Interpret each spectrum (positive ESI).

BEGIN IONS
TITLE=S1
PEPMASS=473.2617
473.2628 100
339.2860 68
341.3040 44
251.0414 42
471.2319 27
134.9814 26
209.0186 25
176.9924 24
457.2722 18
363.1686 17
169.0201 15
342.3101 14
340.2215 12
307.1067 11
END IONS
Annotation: Ion formula probably C22H43NaO7P+. A better scan would help confirm this. (p = 0.73). Retention time: 11.5 min.
Possible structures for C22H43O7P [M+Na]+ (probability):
- 0.25 (2-methoxy-3-phosphonooxypropyl) (Z)-octadec-9-enoate, CCCCCCCCC=CCCCCCCCC(=O)OCC(COP(=O)(O)O)OC
- 0.17 CCCCCCCCC=CCCCCCCCC(=O)OCC(O)COP(=O)(O)OC
- 0.58 something else
Peak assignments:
- 473.2628: C22H43NaO7P+ precursor
- 341.3040: C21H41O3+ loss of CH2NaO4P
- 176.9924: C3H7NaO5P+
- 134.9814: CH5NaO4P+

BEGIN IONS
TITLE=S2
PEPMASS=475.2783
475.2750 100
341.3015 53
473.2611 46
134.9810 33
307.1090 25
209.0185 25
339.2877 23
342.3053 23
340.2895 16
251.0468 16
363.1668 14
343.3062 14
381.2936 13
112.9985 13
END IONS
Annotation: Ion formula probably C22H45NaO7P+. (p = 0.77). Retention time: 10.9 min.
Possible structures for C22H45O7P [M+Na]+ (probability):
- 0.40 CCCCCCCCCCCCCCCCCC(=O)OCC(O)COP(=O)(O)OC
- 0.04 2-(2-phosphonooxyethoxy)ethyl octadecanoate, CCCCCCCCCCCCCCCCCC(=O)OCCOCCOP(=O)(O)O
- 0.56 something else
Peak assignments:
- 475.2750: C22H45NaO7P+ precursor
- 381.2936: C21H42NaO4+ loss of CH3O3P
- 341.3015: C21H41O3+ loss of CH4NaO4P
- 134.9810: CH5NaO4P+

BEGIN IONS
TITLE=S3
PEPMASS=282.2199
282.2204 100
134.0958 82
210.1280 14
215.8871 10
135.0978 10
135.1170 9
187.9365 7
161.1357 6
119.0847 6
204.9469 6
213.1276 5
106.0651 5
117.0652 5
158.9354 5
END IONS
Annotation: C20H28N+; most likely C20H27N as [M+H]+. No structure assigned. (p = 0.80). Retention time: 11.4 min.
Possible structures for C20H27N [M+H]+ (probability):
- 0.24 N-phenyl-4-(2,4,4-trimethylpentan-2-yl)aniline, CC(C)(C)CC(C)(C)c1ccc(Nc2ccccc2)cc1
- 0.23 DBDPA, CC(C)(C)c1ccc(Nc2ccc(C(C)(C)C)cc2)cc1
- 0.53 something else
Peak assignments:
- 282.2204: C20H28N+ precursor
- 210.1280: C15H16N+ loss of C5H12
- 135.1170: C10H15+ loss of C10H13N
- 134.0958: C9H12N+ loss of C11H16
- 119.0847: C9H11+ loss of C11H17N
- 106.0651: C7H8N+ loss of C13H20

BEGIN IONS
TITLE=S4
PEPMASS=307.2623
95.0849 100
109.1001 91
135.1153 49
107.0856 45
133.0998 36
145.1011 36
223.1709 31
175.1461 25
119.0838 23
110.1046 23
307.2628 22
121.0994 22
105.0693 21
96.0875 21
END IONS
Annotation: C20H35O2+; most likely C20H34O2 as [M+H]+. No structure assigned. A better scan would help confirm this. (p = 0.78). Retention time: 11.2 min.
Peak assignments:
- 307.2628: C20H35O2+ precursor
- 175.1461: C13H19+ loss of C7H16O2
- 145.1011: C11H13+ loss of C9H22O2
- 135.1153: C10H15+ loss of C10H20O2
- 133.0998: C10H13+ loss of C10H22O2
- 121.0994: C9H13+ loss of C11H22O2
- 119.0838: C9H11+ loss of C11H24O2
- 109.1001: C8H13+ loss of C12H22O2
- 107.0856: C8H11+
- 105.0693: C8H9+
- 95.0849: C7H11+

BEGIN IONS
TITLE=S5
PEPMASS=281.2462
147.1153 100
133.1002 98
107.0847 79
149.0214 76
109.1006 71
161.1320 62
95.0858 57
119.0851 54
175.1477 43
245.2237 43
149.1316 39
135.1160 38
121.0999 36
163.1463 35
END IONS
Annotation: C18H33O2+; most likely C18H32O2 as [M+H]+. No structure assigned. (p = 0.81). Retention time: 10.9 min.
Peak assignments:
- 245.2237: C18H29+ loss of 2 H2O
- 163.1463: C12H19+ loss of C6H14O2
- 149.1316: C11H17+ loss of C7H16O2
- 147.1153: C11H15+ loss of C7H18O2
- 135.1160: C10H15+ loss of C8H18O2
- 133.1002: C10H13+ loss of C8H20O2
- 121.0999: C9H13+ loss of C9H20O2
- 119.0851: C9H11+ loss of C9H22O2
- 109.1006: C8H13+ loss of C10H20O2
- 107.0847: C8H11+ loss of C10H22O2
- 95.0858: C7H11+ loss of C11H22O2

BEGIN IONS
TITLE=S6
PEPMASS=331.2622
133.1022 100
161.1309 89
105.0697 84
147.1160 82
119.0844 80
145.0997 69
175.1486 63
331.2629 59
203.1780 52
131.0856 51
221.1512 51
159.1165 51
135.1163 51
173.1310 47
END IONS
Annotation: Composition C22H35O2+; not identified further. (p = 1.00). Retention time: 11.1 min.
Peak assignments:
- 331.2629: C22H35O2+ precursor
- 221.1512: C14H21O2+ loss of C8H14
- 203.1780: C15H23+ loss of C7H12O2
- 175.1486: C13H19+ loss of C9H16O2
- 173.1310: C13H17+ loss of C9H18O2
- 161.1309: C12H17+ loss of C10H18O2
- 159.1165: C12H15+ loss of C10H20O2
- 147.1160: C11H15+ loss of C11H20O2
- 145.0997: C11H13+ loss of C11H22O2
- 135.1163: C10H15+ loss of C12H20O2
- 131.0856: C10H11+
- 119.0844: C9H11+
- 105.0697: C8H9+

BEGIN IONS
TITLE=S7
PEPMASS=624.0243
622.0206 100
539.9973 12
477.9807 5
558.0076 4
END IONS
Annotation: Reads as inorganic or metal-containing ion. A better scan would help confirm this. (p = 0.73). Retention time: 11.0 min.

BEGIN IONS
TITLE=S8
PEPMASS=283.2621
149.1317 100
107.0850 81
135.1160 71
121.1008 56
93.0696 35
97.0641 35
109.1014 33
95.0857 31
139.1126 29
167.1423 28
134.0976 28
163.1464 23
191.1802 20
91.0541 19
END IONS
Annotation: Composition C18H35O2+; not identified further. A better scan would help confirm this. (p = 0.98). Retention time: 11.5 min.
Peak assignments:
- 167.1423: C11H19O+ loss of C7H16O
- 149.1317: C11H17+ loss of C7H18O2
- 139.1126: C9H15O+ loss of C9H20O
- 135.1160: C10H15+ loss of C8H20O2
- 121.1008: C9H13+ loss of C9H22O2
- 109.1014: C8H13+ loss of C10H22O2
- 107.0850: C8H11+ loss of C10H24O2
- 97.0641: C6H9O+ loss of C12H26O
- 95.0857: C7H11+ loss of C11H24O2
- 93.0696: C7H9+ loss of C11H26O2
- 91.0541: C7H7+ loss of C11H28O2

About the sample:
Organism: Homo sapiens
Mass spectrometer: maXis
Preparation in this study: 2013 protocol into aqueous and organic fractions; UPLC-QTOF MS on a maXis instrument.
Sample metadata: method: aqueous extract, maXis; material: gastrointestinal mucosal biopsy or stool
Study: Human dataset
